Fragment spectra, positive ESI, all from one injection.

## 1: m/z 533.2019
* 167.070 / 999 = C9H11O3+
* 175.075 / 459 = C11H11O2+
* 187.075 / 190 = C12H11O2+
* 191.070 / 124 = C11H11O3+
* 193.086 / 188 = C11H13O3+
* 199.075 / 129 = C13H11O2+
* 309.112 / 114 = C19H17O4+
* 321.112 / 207 = C20H17O4+
* 341.138 / 202 = C20H21O5+
* 353.138 / 274 = C21H21O5+
-> Tentatively COc1cc(C2Oc3c(OC)cc(C=CCO)cc3C2COC2OC(CO)C(O)C(O)C2O)cc(OC)c1O or a related isomer (C27H34O12, [M+H-H2O]+). Class: 2-arylbenzofuran flavonoids. (p = 0.52). Retention 4.7 min.

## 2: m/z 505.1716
* 103.055 / 147 = C8H7+
* 121.065 / 313 = C8H9O+
* 131.049 / 203 = C9H7O+
* 137.060 / 155 = C8H9O2+
* 147.044 / 999 = C9H7O2+
* 147.080 / 145 = C10H11O+
* 149.060 / 200 = C9H9O2+
* 177.054 / 484 = C10H9O3+
* 179.070 / 158 = C10H11O3+
* 195.065 / 163 = C10H11O4+
-> C25H29O11+; most likely C25H28O11 as [M+H]+. No structure assigned. (p = 0.72). Retention 4.7 min.

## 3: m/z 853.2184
* 247.060 / 496 = C13H11O5+
* 273.076 / 999 = C15H13O5+
* 419.077 / 175 = C23H15O8+
* 431.097 / 563 = C21H19O10+
* 449.086 / 285 = C24H17O9+
* 457.113 / 233 = C23H21O10+
* 465.081 / 219 = C24H17O10+
* 533.106 / 195 = C28H21O11+
* 551.119 / 385 = C28H23O12+
* 567.114 / 371 = C28H23O13+
-> C41H41O20+; most likely C41H40O20 as [M+H]+. No structure assigned. (p = 0.82). Retention 4.7 min.

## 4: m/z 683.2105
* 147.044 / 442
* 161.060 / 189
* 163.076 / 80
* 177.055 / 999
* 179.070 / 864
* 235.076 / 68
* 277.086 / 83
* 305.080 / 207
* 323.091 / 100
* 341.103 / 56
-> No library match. Ranked ion formulas (unconfirmed): C38H35O12+ (100% of fragment height). Retention 4.7 min.

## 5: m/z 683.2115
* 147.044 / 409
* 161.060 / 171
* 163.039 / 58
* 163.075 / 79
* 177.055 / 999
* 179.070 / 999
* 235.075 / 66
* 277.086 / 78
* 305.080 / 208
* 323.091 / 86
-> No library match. Ranked ion formulas (unconfirmed): C38H35O12+ (100% of fragment height). If right, neutral C38H34O12, [M+H]+. If C38H35O12+: fragments: 323.091 C19H15O5+, 305.080 C19H13O4+, 277.086 C18H13O3+, 235.075 C16H11O2+, 179.070 C10H11O3+, 177.055 C10H9O3+, 163.075 C10H11O2+, 163.039 C9H7O3+, 161.060 C10H9O2+, 147.044 C9H7O2+. Retention 4.7 min.

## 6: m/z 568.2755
* 137.060 / 212 = C8H9O2+
* 151.075 / 122 = C9H11O2+
* 163.075 / 638 = C10H11O2+
* 175.075 / 164 = C11H11O2+
* 177.091 / 999 = C11H13O2+
* 205.086 / 173 = C12H13O3+
* 221.117 / 350 = C13H17O3+
* 287.128 / 138 = C17H19O4+
* 313.143 / 104 = C19H21O4+
* 331.154 / 371 = C19H23O5+
-> Tentative composition C28H42NO11+. (p = 0.63). Retention 4.7 min.

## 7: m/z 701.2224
* 147.044 / 782 = C9H7O2+
* 149.060 / 199 = C9H9O2+
* 151.075 / 72 = C9H11O2+
* 161.060 / 125 = C10H9O2+
* 177.055 / 820 = C10H9O3+
* 179.070 / 999 = C10H11O3+
* 235.075 / 138 = C16H11O2+
* 277.086 / 183 = C18H13O3+
* 305.080 / 385
* 323.091 / 179
-> Tentative composition C29H42NaO18+. This scan alone may not settle the call. (p = 0.60). Retention 4.7 min.

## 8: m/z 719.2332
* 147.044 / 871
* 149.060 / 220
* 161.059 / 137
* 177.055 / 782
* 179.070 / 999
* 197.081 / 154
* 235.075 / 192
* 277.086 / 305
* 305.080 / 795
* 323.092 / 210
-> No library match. Ranked ion formulas (unconfirmed): C38H39O14+ (100% of fragment height); C26H43N2O21+ (97% of fragment height). If right, neutral C38H38O14, [M+H]+. If C38H39O14+: fragment formulas: 323.092 C19H15O5+, 305.080 C19H13O4+, 277.086 C18H13O3+, 235.075 C16H11O2+, 197.081 C10H13O4+, 179.070 C10H11O3+, 177.055 C10H9O3+, 161.059 C10H9O2+, 149.060 C9H9O2+, 147.044 C9H7O2+. Retention 4.7 min.

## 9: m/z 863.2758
* 147.044 / 600 = C9H7O2+
* 149.060 / 108 = C9H9O2+
* 161.060 / 207 = C10H9O2+
* 163.039 / 118 = C9H7O3+
* 177.055 / 796 = C10H9O3+
* 179.070 / 999 = C10H11O3+
* 235.075 / 96 = C16H11O2+
* 277.086 / 107 = C18H13O3+
* 305.081 / 384 = C19H13O4+
* 323.086 / 142
-> Tentative composition C42H48NaO18+. Another ion of the same compound would help confirm this. (p = 0.51). Retention 4.7 min.

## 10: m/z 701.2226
* 147.044 / 790 = C9H7O2+
* 149.060 / 137 = C9H9O2+
* 151.075 / 47 = C9H11O2+
* 161.060 / 128 = C10H9O2+
* 177.055 / 845 = C10H9O3+
* 179.070 / 999 = C10H11O3+
* 235.075 / 67 = C16H11O2+
* 277.086 / 88 = C18H13O3+
* 305.081 / 195 = C19H13O4+
* 323.091 / 114
-> Tentative composition C29H42NaO18+. This scan alone may not settle the call. (p = 0.64). Retention 4.8 min.

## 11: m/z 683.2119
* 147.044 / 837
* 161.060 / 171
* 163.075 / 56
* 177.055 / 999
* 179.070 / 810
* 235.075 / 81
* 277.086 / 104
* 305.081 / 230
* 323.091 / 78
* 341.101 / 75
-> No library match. Ranked ion formulas (unconfirmed): C38H35O12+ (100% of fragment height). If right, neutral C38H34O12, [M+H]+. If C38H35O12+: assigned ions: 341.101 C19H17O6+, 323.091 C19H15O5+, 305.081 C19H13O4+, 277.086 C18H13O3+, 235.075 C16H11O2+, 179.070 C10H11O3+, 177.055 C10H9O3+, 163.075 C10H11O2+, 161.060 C10H9O2+, 147.044 C9H7O2+. Retention 4.8 min.

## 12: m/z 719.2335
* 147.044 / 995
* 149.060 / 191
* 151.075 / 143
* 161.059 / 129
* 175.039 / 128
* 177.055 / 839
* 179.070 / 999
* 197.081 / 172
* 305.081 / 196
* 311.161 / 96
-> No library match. Ranked ion formulas (unconfirmed): C38H39O14+ (96% of fragment height); C26H43N2O21+ (100% of fragment height). If right, neutral C38H38O14, [M+H]+. If C38H39O14+: fragment formulas: 305.081 C19H13O4+, 197.081 C10H13O4+, 179.070 C10H11O3+, 177.055 C10H9O3+, 175.039 C10H7O3+, 161.059 C10H9O2+, 151.075 C9H11O2+, 149.060 C9H9O2+, 147.044 C9H7O2+. Retention 4.8 min.

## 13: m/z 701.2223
* 147.044 / 893 = C9H7O2+
* 149.060 / 150 = C9H9O2+
* 161.060 / 125 = C10H9O2+
* 163.039 / 72 = C9H7O3+
* 177.054 / 891 = C10H9O3+
* 179.070 / 999 = C10H11O3+
* 277.086 / 52 = C18H13O3+
* 305.081 / 165 = C19H13O4+
* 323.091 / 76
* 539.281 / 57
-> Tentative composition C29H42NaO18+. This scan alone may not settle the call. (p = 0.65). Retention 4.8 min.

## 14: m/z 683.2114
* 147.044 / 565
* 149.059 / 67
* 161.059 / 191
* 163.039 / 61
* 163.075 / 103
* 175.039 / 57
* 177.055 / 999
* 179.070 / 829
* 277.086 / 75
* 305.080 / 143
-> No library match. Ranked ion formulas (unconfirmed): C38H35O12+ (97% of fragment height). If right, neutral C38H34O12, [M+H]+. If C38H35O12+: fragment formulas: 305.080 C19H13O4+, 277.086 C18H13O3+, 179.070 C10H11O3+, 177.055 C10H9O3+, 175.039 C10H7O3+, 163.075 C10H11O2+, 163.039 C9H7O3+, 161.059 C10H9O2+, 149.059 C9H9O2+, 147.044 C9H7O2+. Retention 4.8 min.

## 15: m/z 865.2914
* 133.065 / 35
* 151.075 / 41 = C9H11O2+
* 161.060 / 113 = C10H9O2+
* 177.055 / 124 = C10H9O3+
* 179.070 / 999 = C10H11O3+
* 197.081 / 131 = C10H13O4+
* 213.091 / 110 = C14H13O2+
* 323.112 / 36
-> Tentative composition C44H49O18+. (p = 0.67). Retention 4.8 min.

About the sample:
Source: Vitex agnus-castus
Mass spectrometer: Orbitrap Fusion
Study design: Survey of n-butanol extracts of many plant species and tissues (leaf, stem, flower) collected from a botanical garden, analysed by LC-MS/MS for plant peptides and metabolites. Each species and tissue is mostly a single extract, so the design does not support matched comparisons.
Setting: botanical garden, adult live plants
Material: leaf
Project: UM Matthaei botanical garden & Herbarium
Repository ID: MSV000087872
